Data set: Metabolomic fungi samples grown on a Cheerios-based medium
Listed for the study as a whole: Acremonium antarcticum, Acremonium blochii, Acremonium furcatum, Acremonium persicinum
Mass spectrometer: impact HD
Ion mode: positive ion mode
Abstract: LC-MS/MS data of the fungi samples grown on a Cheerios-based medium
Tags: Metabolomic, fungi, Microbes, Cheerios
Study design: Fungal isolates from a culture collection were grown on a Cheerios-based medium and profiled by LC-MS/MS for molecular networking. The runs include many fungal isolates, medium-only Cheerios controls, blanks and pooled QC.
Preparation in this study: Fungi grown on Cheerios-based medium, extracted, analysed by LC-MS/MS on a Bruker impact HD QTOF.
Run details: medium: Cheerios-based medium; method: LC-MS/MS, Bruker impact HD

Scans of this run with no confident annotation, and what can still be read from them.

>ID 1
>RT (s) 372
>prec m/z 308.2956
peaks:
72.045 999 C3H6NO+
308.296 536 C20H38NO+ (precursor)
114.092 367 C6H12NO+
128.107 296 C7H14NO+
142.124 230 C8H16NO+
170.155 169 C10H20NO+
156.139 166 C9H18NO+
109.103 163 C8H13+
81.071 157 C6H9+
95.086 136 C7H11+
Annotation: Tentatively the lipid FA 18:2 amide of dimethylamine (C20H37NO, [M+H]+).

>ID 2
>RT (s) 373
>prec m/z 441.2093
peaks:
181.051 999 C9H9O4+
109.065 757 C7H9O+
123.042 640
237.110 338 C11H18NaO4+
137.060 327 C8H9O2+
109.101 290 C8H13+
181.083 272
182.054 263
311.148 239 C14H24NaO6+
197.081 237
Annotation: Likely formula C20H34O9 ([M+Na]+, ion C20H34NaO9+). This scan alone may not settle the call.

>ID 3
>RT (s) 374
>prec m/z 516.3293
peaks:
516.330 999 C28H47NNaO6+ (precursor)
456.308 252
266.140 239 C14H20NO4+
248.129 237 C14H18NO3+
202.124 170 C13H16NO+
344.185 154 C18H27NNaO4+
404.204 143
457.311 78
220.134 69 C13H18NO2+
123.043 67
Annotation: Likely formula C28H47NO6 ([M+Na]+, ion C28H47NNaO6+).

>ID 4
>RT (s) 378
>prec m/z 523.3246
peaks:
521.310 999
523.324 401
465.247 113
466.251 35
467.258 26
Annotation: Tentative formulas, best first: C24H47N2O10+, score 0.28. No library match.

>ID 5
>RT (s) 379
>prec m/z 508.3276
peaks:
230.119 999 C14H16NO2+
179.034 406 C9H7O4+
276.124 383 C15H18NO4+
123.041 354
232.133 348 C14H18NO2+
302.103 248
202.124 232 C13H16NO+
204.139 219 C13H18NO+
508.335 216 C28H46NO7+ (precursor)
209.079 173
Annotation: Best ion formula, uncertain: C28H46NO7+. This scan alone may not settle the call.

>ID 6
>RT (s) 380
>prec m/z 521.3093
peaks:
521.309 999 C27H46NaO8+ (precursor)
465.248 182 C23H38NaO8+
519.403 45
466.248 38
123.042 38
181.086 36 C10H13O3+
193.085 35 C9H14NaO3+
123.081 32 C8H11O+
137.059 30 C6H10NaO2+
264.125 30
Annotation: Likely formula C27H46O8 ([M+Na]+, ion C27H46NaO8+). This scan alone may not settle the call.

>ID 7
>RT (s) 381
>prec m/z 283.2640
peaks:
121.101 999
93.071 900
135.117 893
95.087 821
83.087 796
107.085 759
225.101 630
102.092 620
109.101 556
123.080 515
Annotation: Tentatively the lipid FA 18:1 (C18H34O2, [M+H]+).

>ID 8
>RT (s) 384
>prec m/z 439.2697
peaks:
161.060 999 C10H9O2+
181.051 759 C9H9O4+
179.072 706 C10H11O3+
207.066 675 C11H11O4+
235.061 552 C12H11O5+
135.081 520 C9H11O+
163.075 507 C10H11O2+
209.079 383
123.042 348
133.066 346 C9H9O+
Annotation: Likely formula C24H38O7 ([M+H]+, ion C24H39O7+).
